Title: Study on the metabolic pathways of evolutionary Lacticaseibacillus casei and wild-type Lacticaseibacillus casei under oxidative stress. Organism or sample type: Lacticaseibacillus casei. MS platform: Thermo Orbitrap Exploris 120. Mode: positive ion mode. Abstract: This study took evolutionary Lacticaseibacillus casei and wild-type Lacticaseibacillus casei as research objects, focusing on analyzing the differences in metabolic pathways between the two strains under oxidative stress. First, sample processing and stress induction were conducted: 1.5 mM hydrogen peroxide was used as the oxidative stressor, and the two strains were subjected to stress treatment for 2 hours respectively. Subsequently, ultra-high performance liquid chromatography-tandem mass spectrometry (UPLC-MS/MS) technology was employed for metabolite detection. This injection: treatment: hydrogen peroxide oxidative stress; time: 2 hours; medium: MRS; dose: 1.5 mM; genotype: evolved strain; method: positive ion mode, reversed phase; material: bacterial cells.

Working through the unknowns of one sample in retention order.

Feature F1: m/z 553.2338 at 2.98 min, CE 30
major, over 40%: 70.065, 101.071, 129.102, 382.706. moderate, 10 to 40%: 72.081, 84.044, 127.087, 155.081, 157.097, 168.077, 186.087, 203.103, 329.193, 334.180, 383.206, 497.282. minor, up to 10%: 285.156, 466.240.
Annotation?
[M+H]+ of C24H33N5O10; a weak lead is CC(NC(=O)C(N)CC(=O)O)C(=O)NC(Cc1ccc(O)cc1)C(=O)N1CCCC1C(=O)NC(CO)C(=O)O or something close to it. Class: Polypeptides. The selected precursor is its M+1 isotope peak. Estimated probability 0.51. The spectrum may be mixed.

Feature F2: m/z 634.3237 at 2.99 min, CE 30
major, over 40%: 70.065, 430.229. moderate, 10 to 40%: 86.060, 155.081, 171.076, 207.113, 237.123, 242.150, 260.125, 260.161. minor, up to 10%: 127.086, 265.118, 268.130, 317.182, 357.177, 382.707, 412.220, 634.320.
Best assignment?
Low-mass fragments fit 171.076 C7H11N2O3+, 155.081 C7H11N2O2+, 127.086 C6H11N2O+, 86.060 C4H8NO+, 70.065 C4H8N+. Often a marker: 70.065 (proline immonium); isomers are possible. Ranked ion formulas (unconfirmed): C34H44N5O7+ (94% of fragment height). The spectrum may be mixed.

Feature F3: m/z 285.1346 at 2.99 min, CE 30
major, over 40%: 285.134 [C15H17N4O2+ precursor]. moderate, 10 to 40%: 110.071 [C5H8N3+], 166.061 [C7H8N3O2+], 212.118 [C13H14N3+ (loss of C2H3NO2)], 257.140 [C14H17N4O+ (loss of CO)]. minor, up to 10%: 70.065 [C4H8N+], 72.081 [C4H10N+], 83.060, 84.081 [C5H10N+], 86.096 [C5H12N+], 120.081 [C8H10N+], 129.102, 138.066 [C6H8N3O+], 173.092, 224.119, 240.113 [C14H14N3O+ (loss of CH3NO)], 267.123, 268.108 [C15H14N3O2+ (loss of NH3)].
What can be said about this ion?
[M+H]+ of C15H16N4O2; a weak lead is CYCLO(-HIS-PHE), O=C1NC(Cc2cnc[nH]2)C(=O)NC1Cc1ccccc1 or something close to it. Class: Carboxylic acids and derivatives. Estimated probability 0.63.
Possible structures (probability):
- 0.63 CYCLO(-HIS-PHE), O=C1NC(Cc2cnc[nH]2)C(=O)NC1Cc1ccccc1 as [M+H]+
- 0.07 Phe-his, NC(Cc1ccccc1)C(=O)NC(Cc1cnc[nH]1)C(=O)O as [M+H-H2O]+
- 0.30 something else

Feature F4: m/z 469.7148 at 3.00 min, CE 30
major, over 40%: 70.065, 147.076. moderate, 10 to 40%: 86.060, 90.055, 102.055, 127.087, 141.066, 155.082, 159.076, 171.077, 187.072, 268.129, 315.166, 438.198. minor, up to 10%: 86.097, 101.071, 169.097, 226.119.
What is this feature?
Low-mass fragments fit 171.077 C7H11N2O3+, 169.097 C8H13N2O2+, 159.076 C6H11N2O3+, 155.082 C7H11N2O2+, 147.076 C5H11N2O3+, 141.066 C6H9N2O2+, 127.087 C6H11N2O+, 102.055 C4H8NO2+, 101.071 C4H9N2O+, 90.055 C3H8NO2+, 86.097 C5H12N+, 86.060 C4H8NO+, 70.065 C4H8N+. Often a marker: 70.065 (proline immonium); isomers are possible.

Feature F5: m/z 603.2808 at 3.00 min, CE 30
major, over 40%: 263.106, 417.180 [C17H29N4O6S+]. moderate, 10 to 40%: 70.065 [C4H8N+], 320.128. minor, up to 10%: 86.060 [C4H8NO+], 155.081 [C7H11N2O2+], 166.053 [C5H12NO3S+], 171.076 [C7H11N2O3+], 191.066 [C6H11N2O5+], 199.107 [C9H15N2O3+], 242.113 [C10H16N3O4+], 243.116, 302.117, 353.182 [C16H25N4O5+], 358.143, 418.183, 432.172 [C16H26N5O9+], 433.175 [C17H29N4O7S+].
What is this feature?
Likely formula C25H42N6O9S ([M+H]+, ion C25H43N6O9S+). Class: Polypeptides. Estimated probability 0.73.

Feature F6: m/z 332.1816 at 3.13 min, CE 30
major, over 40%: 72.081 [C4H10N+], 187.108 [C8H15N2O3+]. moderate, 10 to 40%: 70.065 [C4H8N+], 86.096 [C5H12N+], 118.086 [C5H12NO2+], 169.097 [C8H13N2O2+], 215.102 [C9H15N2O4+], 233.113 [C9H17N2O5+ (loss of C5H9NO)]. minor, up to 10%: 84.081 [C5H10N+], 120.081 [C8H10N+], 129.102 [C6H13N2O+], 132.102 [C6H14NO2+], 143.118 [C7H15N2O+], 155.081, 173.092 [C7H13N2O3+], 198.076 [C9H12NO4+], 199.180, 272.134.
What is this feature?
[M+H]+ of C14H25N3O6; a weak lead is Val-Asp-Val, CC(C)C(N)C(=O)NC(CC(=O)O)C(=O)NC(C(=O)O)C(C)C or something close to it. Estimated probability 0.62.
Possible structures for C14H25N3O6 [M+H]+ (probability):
- 0.62 Val-Asp-Val, CC(C)C(N)C(=O)NC(CC(=O)O)C(=O)NC(C(=O)O)C(C)C
- 0.38 something else

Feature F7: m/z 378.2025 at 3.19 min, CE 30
major, over 40%: 116.071 [C5H10NO2+], 136.076 [C8H10NO+], 235.144 [C13H19N2O2+]. moderate, 10 to 40%: 70.065 [C4H8N+], 72.081 [C4H10N+], 86.096 [C5H12N+]. minor, up to 10%: 84.045, 84.081, 86.060, 101.071, 110.071 [C5H8N3+], 120.081, 129.102 [C6H13N2O+], 143.118 [C7H15N2O+], 169.134, 171.076, 215.139, 263.138 [C14H19N2O3+].
Best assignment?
[M+H]+ of C19H27N3O5; a weak lead is Tyr-Val-Pro, CC(C)C(NC(=O)C(N)Cc1ccc(O)cc1)C(=O)N1CCCC1C(=O)O or something close to it. Class: Carboxylic acids and derivatives. Estimated probability 0.52.
Possible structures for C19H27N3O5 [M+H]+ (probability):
- 0.27 Val-Tyr-Pro, CC(C)C(N)C(=O)NC(Cc1ccc(O)cc1)C(=O)N1CCCC1C(=O)O
- 0.20 Tyr-Val-Pro, CC(C)C(NC(=O)C(N)Cc1ccc(O)cc1)C(=O)N1CCCC1C(=O)O
- 0.53 something else

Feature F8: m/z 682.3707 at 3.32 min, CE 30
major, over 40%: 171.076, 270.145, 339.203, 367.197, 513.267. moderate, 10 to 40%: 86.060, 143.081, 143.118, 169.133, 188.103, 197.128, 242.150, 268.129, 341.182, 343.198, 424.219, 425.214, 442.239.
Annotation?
Low-mass fragments fit 171.076 C7H11N2O3+, 169.133 C9H17N2O+, 143.118 C7H15N2O+, 143.081 C6H11N2O2+, 86.060 C4H8NO+.

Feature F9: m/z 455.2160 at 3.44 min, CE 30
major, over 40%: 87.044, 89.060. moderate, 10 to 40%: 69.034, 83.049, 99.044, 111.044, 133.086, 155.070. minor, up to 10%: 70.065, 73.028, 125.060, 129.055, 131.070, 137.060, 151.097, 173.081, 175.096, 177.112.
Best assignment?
Low-mass fragments fit 155.070 C8H11O3+, 133.086 C6H13O3+, 131.070 C6H11O3+, 129.055 C6H9O3+, 125.060 C7H9O2+, 111.044 C6H7O2+, 99.044 C5H7O2+, 89.060 C4H9O2+, 87.044 C4H7O2+, 83.049 C5H7O+, 69.034 C4H5O+. Often a marker: 133.086 (polyethylene glycol unit), 89.060 (polyethylene glycol unit); isomers are possible. The spectrum may be mixed.

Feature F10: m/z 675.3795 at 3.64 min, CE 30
major, over 40%: 89.060 [C4H9O2+], 133.086 [C6H13O3+]. moderate, 10 to 40%: 87.044 [C4H7O2+], 99.044 [C5H7O2+], 111.044 [C6H7O2+], 155.070 [C8H11O3+]. minor, up to 10%: 73.028 [C3H5O2+], 83.049 [C5H7O+], 95.049, 113.060, 117.091, 125.060 [C7H9O2+], 129.055 [C6H9O3+], 131.070 [C6H11O3+], 137.060, 173.081, 175.097, 177.112 [C8H17O4+].
What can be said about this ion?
Likely formula C30H58O16 ([M+H]+, ion C30H59O16+). Estimated probability 0.72.
Possible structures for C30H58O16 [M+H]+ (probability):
- 0.07 OCCOCCOCCOCCOCCOCCOC1COC2C(OCCOCCOCCOCCOCCOCCO)COC12 (in silico)
- 0.04 OCCOCCOCCOCCOCCOCCOCCOC1COC2C(OCCOCCOCCOCCOCCO)COC12 (in silico)
- 0.89 something else

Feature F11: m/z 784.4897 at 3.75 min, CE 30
major, over 40%: 89.060 [C4H9O2+], 133.086 [C6H13O3+]. moderate, 10 to 40%: 87.044 [C4H7O2+]. minor, up to 10%: 113.060, 117.091, 131.070 [C6H11O3+], 175.096, 177.112 [C8H17O4+].
Best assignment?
[M+NH4]+ of C34H70O18, probably HO-PEG17-OH, OCCOCCOCCOCCOCCOCCOCCOCCOCCOCCOCCOCCOCCOCCOCCOCCOCCO. Class: Organooxygen compounds. Estimated probability 0.87.
Possible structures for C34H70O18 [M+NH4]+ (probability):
- 0.87 HO-PEG17-OH, OCCOCCOCCOCCOCCOCCOCCOCCOCCOCCOCCOCCOCCOCCOCCOCCOCCO
- 0.13 something else

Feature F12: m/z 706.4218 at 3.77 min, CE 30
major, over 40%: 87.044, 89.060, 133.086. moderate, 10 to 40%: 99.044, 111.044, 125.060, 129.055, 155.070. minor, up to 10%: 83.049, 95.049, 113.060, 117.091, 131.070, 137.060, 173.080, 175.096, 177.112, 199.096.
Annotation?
Ranked ion formulas (unconfirmed): C31H64NO16+ (98% of fragment height). If right, neutral C31H60O16, [M+NH4]+. If C31H64NO16+: main product ions: 199.096 C10H15O4+, 177.112 C8H17O4+, 175.096 C8H15O4+, 173.080 C8H13O4+, 155.070 C8H11O3+, 137.060 C8H9O2+, 133.086 C6H13O3+, 131.070 C6H11O3+, 129.055 C6H9O3+, 125.060 C7H9O2+, 117.091 C6H13O2+, 113.060 C6H9O2+, 111.044 C6H7O2+, 99.044 C5H7O2+, 95.049 C6H7O+, 89.060 C4H9O2+, 87.044 C4H7O2+, 83.049 C5H7O+.

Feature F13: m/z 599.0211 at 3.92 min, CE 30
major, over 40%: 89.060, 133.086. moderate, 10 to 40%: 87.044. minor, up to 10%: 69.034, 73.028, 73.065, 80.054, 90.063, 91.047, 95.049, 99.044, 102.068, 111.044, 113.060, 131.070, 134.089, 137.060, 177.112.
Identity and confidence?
Low-mass fragments fit 133.086 C6H13O3+, 89.060 C4H9O2+, 87.044 C4H7O2+, 73.028 C3H5O2+. Often a marker: 133.086 (polyethylene glycol unit), 89.060 (polyethylene glycol unit); isomers are possible. The spectrum may be mixed.

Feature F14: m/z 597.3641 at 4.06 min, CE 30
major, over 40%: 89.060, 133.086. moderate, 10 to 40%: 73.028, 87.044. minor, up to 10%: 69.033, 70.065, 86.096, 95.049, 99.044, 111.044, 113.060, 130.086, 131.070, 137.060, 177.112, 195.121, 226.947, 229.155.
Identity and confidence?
Low-mass fragments fit 133.086 C6H13O3+, 111.044 C6H7O2+, 99.044 C5H7O2+, 89.060 C4H9O2+, 87.044 C4H7O2+, 73.028 C3H5O2+. Often a marker: 133.086 (polyethylene glycol unit), 89.060 (polyethylene glycol unit); isomers are possible.

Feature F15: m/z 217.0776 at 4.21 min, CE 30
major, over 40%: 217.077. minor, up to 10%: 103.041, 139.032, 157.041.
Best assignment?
The ion is C13H14OP+. This scan alone may not settle the call.

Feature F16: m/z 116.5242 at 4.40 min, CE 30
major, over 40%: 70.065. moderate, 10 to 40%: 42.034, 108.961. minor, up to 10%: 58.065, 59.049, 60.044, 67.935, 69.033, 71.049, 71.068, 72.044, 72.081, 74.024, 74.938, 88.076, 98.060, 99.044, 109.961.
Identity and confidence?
Unknown. The spectrum may be mixed.

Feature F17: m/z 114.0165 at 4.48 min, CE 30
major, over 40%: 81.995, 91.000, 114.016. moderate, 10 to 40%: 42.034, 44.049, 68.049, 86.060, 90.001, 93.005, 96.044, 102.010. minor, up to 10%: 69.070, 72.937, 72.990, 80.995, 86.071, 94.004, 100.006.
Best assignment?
Low-mass fragments fit 42.034 C2H4N+. The spectrum may be mixed.

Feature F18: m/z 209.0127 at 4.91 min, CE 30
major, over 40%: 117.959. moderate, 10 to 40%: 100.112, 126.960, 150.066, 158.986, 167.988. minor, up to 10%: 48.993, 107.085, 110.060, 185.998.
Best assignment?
No confident match or formula.

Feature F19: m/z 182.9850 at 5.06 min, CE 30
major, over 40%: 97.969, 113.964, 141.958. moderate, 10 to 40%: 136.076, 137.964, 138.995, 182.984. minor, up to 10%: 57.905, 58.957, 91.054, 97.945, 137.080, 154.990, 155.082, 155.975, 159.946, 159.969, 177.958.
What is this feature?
Reads as inorganic or metal-containing ion. Estimated probability 0.80.

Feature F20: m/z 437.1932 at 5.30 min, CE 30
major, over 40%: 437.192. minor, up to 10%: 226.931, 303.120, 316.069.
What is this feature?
Tentative composition C24H30NaO6+. This scan alone may not settle the call.

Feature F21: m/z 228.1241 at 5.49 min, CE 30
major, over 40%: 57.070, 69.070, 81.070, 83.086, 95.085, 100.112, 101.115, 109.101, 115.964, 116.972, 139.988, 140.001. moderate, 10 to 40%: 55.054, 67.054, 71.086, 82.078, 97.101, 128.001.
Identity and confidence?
Low-mass fragments fit 109.101 C8H13+, 100.112 C6H14N+, 97.101 C7H13+, 95.085 C7H11+, 83.086 C6H11+, 81.070 C6H9+, 71.086 C5H11+, 69.070 C5H9+, 67.054 C5H7+, 57.070 C4H9+, 55.054 C4H7+.

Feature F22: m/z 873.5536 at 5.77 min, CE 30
major, over 40%: 873.553 [C44H82NaO15+ precursor]. minor, up to 10%: 97.055, 97.063, 133.086 [C6H13O3+], 309.279 [C20H37O2+], 310.281.
Best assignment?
Tentative composition C44H82NaO15+. Another ion of the same compound would help confirm this. Estimated probability 0.73.

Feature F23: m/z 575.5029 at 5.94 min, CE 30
major, over 40%: 67.054 [C5H7+], 71.086 [C5H11+], 81.070 [C6H9+], 95.085 [C7H11+], 109.101 [C8H13+], 575.506 [C37H67O4+ precursor]. moderate, 10 to 40%: 69.070 [C5H9+], 83.085 [C6H11+], 85.101 [C6H13+], 89.060, 97.101 [C7H13+], 107.086 [C8H11+], 121.101 [C9H13+], 123.117 [C9H15+], 137.132 [C10H17+], 263.236 [C18H31O+], 334.241, 352.253.
Annotation?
Likely formula C37H68O5 ([M+H-H2O]+, ion C37H67O4+). Class: Glycerolipids. Estimated probability 0.88.

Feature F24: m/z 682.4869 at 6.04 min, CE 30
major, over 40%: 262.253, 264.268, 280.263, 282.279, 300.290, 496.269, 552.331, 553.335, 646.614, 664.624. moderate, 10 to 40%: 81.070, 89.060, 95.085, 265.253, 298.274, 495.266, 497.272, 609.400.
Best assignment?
Low-mass fragments fit 95.085 C7H11+, 89.060 C4H9O2+, 81.070 C6H9+. Often a marker: 89.060 (polyethylene glycol unit); isomers are possible. The spectrum may be mixed.

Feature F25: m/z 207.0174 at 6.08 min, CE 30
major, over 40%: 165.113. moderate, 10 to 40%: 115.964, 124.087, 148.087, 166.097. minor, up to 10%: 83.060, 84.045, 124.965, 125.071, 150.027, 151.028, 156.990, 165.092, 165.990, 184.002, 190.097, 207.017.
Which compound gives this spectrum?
Low-mass fragments fit 83.060 C4H7N2+. The spectrum may be mixed.
